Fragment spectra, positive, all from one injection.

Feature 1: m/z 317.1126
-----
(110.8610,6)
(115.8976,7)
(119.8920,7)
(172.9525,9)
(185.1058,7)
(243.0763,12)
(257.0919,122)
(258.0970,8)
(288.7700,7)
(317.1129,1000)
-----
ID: Formula candidates: C16H17N2O5+ (score 0.33, explains 41%). Losses from the precursor: C2H4O2 to 257.0919. It comes off at 0.6 min.

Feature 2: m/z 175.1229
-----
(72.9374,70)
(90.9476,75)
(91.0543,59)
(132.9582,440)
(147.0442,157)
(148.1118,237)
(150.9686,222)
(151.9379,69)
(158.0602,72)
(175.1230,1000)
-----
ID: The ion is C11H15N2+. A better scan would help confirm this. It comes off at 0.7 min.

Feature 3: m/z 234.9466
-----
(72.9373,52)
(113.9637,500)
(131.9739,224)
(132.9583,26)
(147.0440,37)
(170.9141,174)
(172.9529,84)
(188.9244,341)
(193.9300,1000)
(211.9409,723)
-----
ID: Likely inorganic or metal-containing ion. It comes off at 0.7 min.

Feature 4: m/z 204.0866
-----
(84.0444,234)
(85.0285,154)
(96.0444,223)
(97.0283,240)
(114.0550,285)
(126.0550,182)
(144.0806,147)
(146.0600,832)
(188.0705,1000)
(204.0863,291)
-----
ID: The ion is C8H14NO5+. A better scan would help confirm this. Some main peaks are unassigned, so the spectrum may be mixed. It comes off at 0.9 min.

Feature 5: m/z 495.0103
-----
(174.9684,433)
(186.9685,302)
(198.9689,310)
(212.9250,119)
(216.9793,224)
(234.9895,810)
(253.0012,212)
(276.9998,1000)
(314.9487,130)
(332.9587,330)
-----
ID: Likely inorganic or metal-containing ion. It comes off at 1.0 min.

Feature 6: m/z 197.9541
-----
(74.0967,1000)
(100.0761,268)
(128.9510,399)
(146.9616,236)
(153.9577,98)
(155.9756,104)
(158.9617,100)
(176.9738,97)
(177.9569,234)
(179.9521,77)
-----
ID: Likely inorganic or metal-containing ion. It comes off at 1.0 min.

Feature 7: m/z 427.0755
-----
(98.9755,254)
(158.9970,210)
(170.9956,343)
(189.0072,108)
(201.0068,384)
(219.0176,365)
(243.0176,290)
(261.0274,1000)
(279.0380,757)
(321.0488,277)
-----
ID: Likely metal adduct ion. It comes off at 1.0 min.

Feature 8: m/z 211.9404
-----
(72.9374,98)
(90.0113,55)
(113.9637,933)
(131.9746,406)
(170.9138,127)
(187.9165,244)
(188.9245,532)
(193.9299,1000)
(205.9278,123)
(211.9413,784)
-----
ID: Likely inorganic or metal-containing ion. It comes off at 1.5 min.

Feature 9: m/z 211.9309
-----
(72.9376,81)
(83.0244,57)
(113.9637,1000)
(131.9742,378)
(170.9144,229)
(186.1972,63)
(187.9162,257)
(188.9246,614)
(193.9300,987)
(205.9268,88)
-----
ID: Likely inorganic or metal-containing ion. It comes off at 1.6 min.

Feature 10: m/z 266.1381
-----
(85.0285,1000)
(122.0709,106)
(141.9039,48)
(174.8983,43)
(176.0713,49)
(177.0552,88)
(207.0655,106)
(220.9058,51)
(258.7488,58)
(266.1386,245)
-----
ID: Tentative composition C14H20NO4+. It comes off at 2.0 min.
Assigned peaks: m/z 85.0285 C4H5O2+; m/z 176.0713 C10H10NO2+; m/z 177.0552 C10H9O3+; m/z 207.0655 C11H11O4+; m/z 266.1386 precursor

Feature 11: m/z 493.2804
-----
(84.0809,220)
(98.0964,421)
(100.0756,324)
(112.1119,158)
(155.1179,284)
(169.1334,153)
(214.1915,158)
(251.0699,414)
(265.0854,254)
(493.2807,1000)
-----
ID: Tentatively O=C1C2c3cc(ccc3OC2c2ccc(O)cc2)C2CC(O)=NCCCN1CCCCNCCCN2 or a related isomer (C28H36N4O4, [M+H]+). It comes off at 2.4 min.
Assigned peaks: m/z 84.0809 C5H10N+; m/z 98.0964 C6H12N+; m/z 100.0756 C5H10NO+; m/z 112.1119 C7H14N+; m/z 155.1179 C8H15N2O+; m/z 169.1334 C9H17N2O+; m/z 214.1915 C11H24N3O+; m/z 251.0699 C16H11O3+; m/z 265.0854 C17H13O3+; m/z 493.2807 precursor
Chance of each structure for C28H36N4O4 [M+H]+: O=C1C2c3cc(ccc3OC2c2ccc(O)cc2)C2CC(O)=NCCCN1CCCCNCCCN2: 0.28; O=C1CC2NCCCNCCCCN(CCCN1)C(=O)C=Cc1ccc(O)c(c1)Oc1ccc2cc1: 0.17; O=C1CC2NCCCCNCCCN(CCCN1)C(=O)C1c3cc2ccc3OC1c1ccc(O)cc1: 0.05; O=C1CC2NCCCNCCCCN(CCCN1)C(=O)C1c3c(cccc32)OC1c1ccc(O)cc1: 0.04; not listed: 0.46

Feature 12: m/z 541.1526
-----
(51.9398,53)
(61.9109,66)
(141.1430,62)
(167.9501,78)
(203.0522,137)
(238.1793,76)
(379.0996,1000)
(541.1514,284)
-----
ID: Tentatively Arillatose B, COc1cc(C=CC(=O)OCC2OC(OC3(CO)OC(CO)C(O)C3O)C(O)C(O)C2O)ccc1O or a related isomer (C22H30O14, [M+Na]+). It comes off at 2.5 min.
Assigned peaks: m/z 203.0522 C6H12NaO6+; m/z 379.0996 C16H20NaO9+; m/z 541.1514 precursor
Chance of each structure for C22H30O14 [M+Na]+: Arillatose B, COc1cc(C=CC(=O)OCC2OC(OC3(CO)OC(CO)C(O)C3O)C(O)C(O)C2O)ccc1O: 0.43; COc1cc(C=CC(=O)OCC2OC(CO)(OC3OC(CO)C(O)C(O)C3O)C(O)C2O)ccc1O: 0.09; COc1cc(C=CC(=O)OC2OC(CO)C(O)C(OC3OC(CO)C(O)C(O)C3O)C2O)ccc1O: 0.04; COc1cc(C=CC(=O)OC2C(O)C(CO)OC(OC3(CO)OC(CO)C(O)C3O)C2O)ccc1O: 0.03; not listed: 0.41

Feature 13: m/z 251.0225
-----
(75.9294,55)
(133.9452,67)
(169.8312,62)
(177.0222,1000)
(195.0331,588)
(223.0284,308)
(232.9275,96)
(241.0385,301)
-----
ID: Probably not a sample metabolite as such: calcium adduct ion, CaC10H11O5+. It comes off at 2.5 min.

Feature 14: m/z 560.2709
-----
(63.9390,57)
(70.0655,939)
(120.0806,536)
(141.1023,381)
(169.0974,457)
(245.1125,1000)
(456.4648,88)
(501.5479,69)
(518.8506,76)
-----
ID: [M+H]+ of C27H37N5O8; probably CC(N)C(=O)N1CCCC1C(=O)NC(Cc1ccccc1)C(=O)N1CCCC1C(=O)NC(CCC(=O)O)C(=O)O or a near isomer. It comes off at 2.6 min.
Assigned peaks: m/z 70.0655 C4H8N+; m/z 120.0806 C8H10N+; m/z 141.1023 C7H13N2O+; m/z 169.0974 C8H13N2O2+; m/z 245.1125 C10H17N2O5+
Chance of each structure for C27H37N5O8 [M+H]+: CC(N)C(=O)N1CCCC1C(=O)NC(Cc1ccccc1)C(=O)N1CCCC1C(=O)NC(CCC(=O)O)C(=O)O: 0.76; not listed: 0.24

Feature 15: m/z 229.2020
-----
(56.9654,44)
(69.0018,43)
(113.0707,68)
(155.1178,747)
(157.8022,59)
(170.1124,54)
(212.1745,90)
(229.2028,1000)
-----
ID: Ion C11H25N4O+, likely [M+H]+ of C11H24N4O; structure open. A better scan would help confirm this. It comes off at 2.7 min.
Assigned peaks: m/z 113.0707 C5H9N2O+; m/z 155.1178 C8H15N2O+; m/z 229.2028 precursor
Chance of each structure for C11H24N4O [M+H]+: NCCCNCCCN1CC(CN)CC1=O: 0.05; CN(CCN)CC1CCC(C(=O)N(C)C)N1: 0.03; 1-(3-aminopropyl)-3-[(1-methylpiperidin-4-yl)methyl]urea, CN1CCC(CNC(=O)NCCCN)CC1: 0.03; not listed: 0.89

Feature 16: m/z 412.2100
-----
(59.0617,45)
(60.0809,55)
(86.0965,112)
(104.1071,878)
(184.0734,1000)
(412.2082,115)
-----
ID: A weak lead: LPC 9:1;O, C17H34NO8P, [M+H]+. It comes off at 2.7 min.
Assigned peaks: m/z 60.0809 C3H10N+; m/z 86.0965 C5H12N+; m/z 104.1071 C5H14NO+; m/z 184.0734 C5H15NO4P+; m/z 412.2082 precursor

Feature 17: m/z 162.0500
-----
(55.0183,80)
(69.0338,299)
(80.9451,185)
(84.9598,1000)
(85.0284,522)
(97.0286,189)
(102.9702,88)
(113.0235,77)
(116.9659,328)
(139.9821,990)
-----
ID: Unassigned. It comes off at 2.8 min.

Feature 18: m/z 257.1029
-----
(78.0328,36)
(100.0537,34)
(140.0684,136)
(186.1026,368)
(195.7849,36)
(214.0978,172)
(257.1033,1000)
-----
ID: [M+H]+ of C13H12N4O2, probably Lumiflavin, Cc1cc2nc3c(O)nc(=O)nc-3n(C)c2cc1C. Class: Pteridines and derivatives. It comes off at 2.9 min.
Assigned peaks: m/z 78.0328 C5H4N+; m/z 140.0684 C5H8N4O+•; m/z 186.1026 C11H12N3+; m/z 214.0978 C12H12N3O+; m/z 257.1033 precursor
Chance of each structure for C13H12N4O2 [M+H]+: Lumiflavin, Cc1cc2nc3c(O)nc(=O)nc-3n(C)c2cc1C: 0.81; not listed: 0.19

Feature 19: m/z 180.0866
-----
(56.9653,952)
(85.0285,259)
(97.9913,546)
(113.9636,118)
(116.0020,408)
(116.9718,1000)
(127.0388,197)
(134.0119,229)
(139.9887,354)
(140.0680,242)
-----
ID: Tentative composition C6H14NO5+. The call may need more than this one scan. Some main peaks are unassigned, so the spectrum may be mixed. It comes off at 2.9 min.

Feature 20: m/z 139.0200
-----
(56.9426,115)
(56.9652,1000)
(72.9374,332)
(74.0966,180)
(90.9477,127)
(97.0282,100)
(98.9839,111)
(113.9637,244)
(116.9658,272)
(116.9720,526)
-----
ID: Likely inorganic or metal-containing ion. It comes off at 2.9 min.

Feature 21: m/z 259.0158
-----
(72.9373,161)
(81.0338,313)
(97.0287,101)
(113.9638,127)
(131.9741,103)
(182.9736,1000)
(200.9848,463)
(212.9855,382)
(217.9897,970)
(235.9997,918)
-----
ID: Likely inorganic or metal-containing ion. It comes off at 3.0 min.

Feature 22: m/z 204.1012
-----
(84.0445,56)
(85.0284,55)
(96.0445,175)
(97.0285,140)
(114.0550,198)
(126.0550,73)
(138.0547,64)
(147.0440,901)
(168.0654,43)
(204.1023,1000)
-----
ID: Tentative composition C12H14NO2+. The call may need more than this one scan. It comes off at 3.0 min.
Assigned peaks: m/z 84.0445 C4H6NO+; m/z 85.0284 C4H5O2+; m/z 96.0445 C5H6NO+; m/z 97.0285 C5H5O2+; m/z 114.0550 C5H8NO2+; m/z 126.0550 C6H8NO2+; m/z 138.0547 C7H8NO2+; m/z 147.0440 C9H7O2+; m/z 204.1023 precursor
Chance of each structure: N-cyclopropyl-3-(4-hydroxyphenyl)prop-2-enamide, O=C(C=Cc1ccc(O)cc1)NC1CC1 as [M+H]+: 0.28; 3-(4-hydroxyphenyl)-N-[(2R)-2-hydroxypropyl]prop-2-enamide, CC(O)CNC(=O)C=Cc1ccc(O)cc1 as [M+H-H2O]+: 0.04; not listed: 0.68

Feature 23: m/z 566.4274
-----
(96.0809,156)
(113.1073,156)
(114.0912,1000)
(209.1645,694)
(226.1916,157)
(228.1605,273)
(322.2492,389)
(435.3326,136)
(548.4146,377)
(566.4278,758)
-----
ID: [M+H]+ of C30H55N5O5; best candidate, uncertain: O=C1CCCCCNC(=O)CCCCCNC(=O)CCCCCNC(=O)CCCCCNC(=O)CCCCCN1. It comes off at 3.2 min.
Assigned peaks: m/z 96.0809 C6H10N+; m/z 113.1073 C6H13N2+; m/z 114.0912 C6H12NO+; m/z 209.1645 C12H21N2O+; m/z 226.1916 C12H24N3O+; m/z 322.2492 C18H32N3O2+; m/z 435.3326 C24H43N4O3+; m/z 566.4278 precursor
Chance of each structure for C30H55N5O5 [M+H]+: O=C1CCCCCNC(=O)CCCCCNC(=O)CCCCCNC(=O)CCCCCNC(=O)CCCCCN1: 0.57; not listed: 0.43

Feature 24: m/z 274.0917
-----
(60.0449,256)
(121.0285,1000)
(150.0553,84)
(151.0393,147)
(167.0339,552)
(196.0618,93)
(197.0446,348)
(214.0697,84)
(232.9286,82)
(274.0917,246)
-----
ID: [M+H-2H2O]+ of C11H19NO9; best candidate, uncertain: N-acetylneuraminate, CC(=O)NC1C(O)CC(O)(C(=O)O)OC1C(O)C(O)CO. It comes off at 3.5 min.
Assigned peaks: m/z 60.0449 C2H6NO+; m/z 121.0285 C7H5O2+; m/z 150.0553 C8H8NO2+; m/z 151.0393 C8H7O3+; m/z 167.0339 C8H7O4+; m/z 197.0446 C9H9O5+; m/z 274.0917 precursor
Chance of each structure: N-acetylneuraminate, CC(=O)NC1C(O)CC(O)(C(=O)O)OC1C(O)C(O)CO as [M+H-2H2O]+: 0.61; 5-N-Acetyl-2-deoxy-2,3-didehydro-neuraminic acid, CC(=O)NC1C(O)C=C(C(=O)O)OC1C(O)C(O)CO as [M+H-H2O]+: 0.18; CC(=O)NC1C2CC(O)(OC1C(O)C(O)CO)C(=O)O2 as [M+H-H2O]+: 0.04; not listed: 0.17

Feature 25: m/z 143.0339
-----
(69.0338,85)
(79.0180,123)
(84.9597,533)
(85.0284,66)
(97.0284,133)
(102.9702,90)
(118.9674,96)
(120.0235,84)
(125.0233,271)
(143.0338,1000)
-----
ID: The ion is C6H7O4+. It comes off at 3.9 min.

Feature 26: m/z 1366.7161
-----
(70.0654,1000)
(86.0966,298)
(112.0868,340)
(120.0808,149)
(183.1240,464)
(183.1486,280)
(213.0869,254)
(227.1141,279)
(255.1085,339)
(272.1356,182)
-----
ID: Small ions: 120.0808 C8H10N+, 112.0868 C5H10N3+, 86.0966 C5H12N+, 70.0654 C4H8N+. Possible markers: 86.0966 (leucine or isoleucine immonium), 70.0654 (proline immonium). It comes off at 4.0 min.

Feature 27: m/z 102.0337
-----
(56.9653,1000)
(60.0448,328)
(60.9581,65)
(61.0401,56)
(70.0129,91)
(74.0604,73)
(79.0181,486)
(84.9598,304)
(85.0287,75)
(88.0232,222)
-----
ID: No confident match or formula. It comes off at 4.0 min.

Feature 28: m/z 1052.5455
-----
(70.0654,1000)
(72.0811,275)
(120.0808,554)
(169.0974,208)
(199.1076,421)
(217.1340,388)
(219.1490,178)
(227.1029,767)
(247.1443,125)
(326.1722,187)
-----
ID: Tentatively CC(NC(=O)C(NC(=O)C(N)Cc1ccccc1)C(C)C)C(=O)N1CCCC1C(=O)NC(Cc1ccccc1)C(=O)N1CCCC1C(=O)NC(CCC(=O)O)C(=O)NC(C(=O)NC(Cc1ccccc1)C(=O)O)C(C)C or a related isomer (C55H73N9O12, [M+H]+). It comes off at 4.1 min.
Assigned peaks: m/z 70.0654 C4H8N+; m/z 72.0811 C4H10N+; m/z 120.0808 C8H10N+; m/z 169.0974 C8H13N2O2+; m/z 199.1076 C9H15N2O3+; m/z 217.1340 C13H17N2O+; m/z 219.1490 C13H19N2O+; m/z 247.1443 C14H19N2O2+; m/z 326.1722 C16H20N7O+
Chance of each structure for C55H73N9O12 [M+H]+: CC(NC(=O)C(NC(=O)C(N)Cc1ccccc1)C(C)C)C(=O)N1CCCC1C(=O)NC(Cc1ccccc1)C(=O)N1CCCC1C(=O)NC(CCC(=O)O)C(=O)NC(C(=O)NC(Cc1ccccc1)C(=O)O)C(C)C: 0.64; not listed: 0.36

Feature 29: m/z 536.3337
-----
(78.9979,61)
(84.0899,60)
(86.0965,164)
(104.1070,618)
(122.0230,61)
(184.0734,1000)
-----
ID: A weak lead: LPC 18:2;O, C26H50NO8P, [M+H]+. It comes off at 5.0 min.
Assigned peaks: m/z 86.0965 C5H12N+; m/z 104.1070 C5H14NO+; m/z 122.0230 C6H4NO2+; m/z 184.0734 C5H15NO4P+

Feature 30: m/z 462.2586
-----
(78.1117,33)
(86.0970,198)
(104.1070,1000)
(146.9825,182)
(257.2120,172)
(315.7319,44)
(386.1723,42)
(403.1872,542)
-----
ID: Probably LPC 12:0, C20H42NO7P, as [M+Na]+. It comes off at 5.0 min.
Assigned peaks: m/z 86.0970 C5H12N+; m/z 104.1070 C5H14NO+; m/z 146.9825 C2H5NaO4P+; m/z 257.2120 C15H29O3+

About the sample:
Mass spectrometer: Q Exactive
Preparation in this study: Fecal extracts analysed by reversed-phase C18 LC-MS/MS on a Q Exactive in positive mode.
Run type: medium control
Title: ONR Primary - Rat - fecal
Tags: ONR, Stool, metabolomics, sleep, GNPS
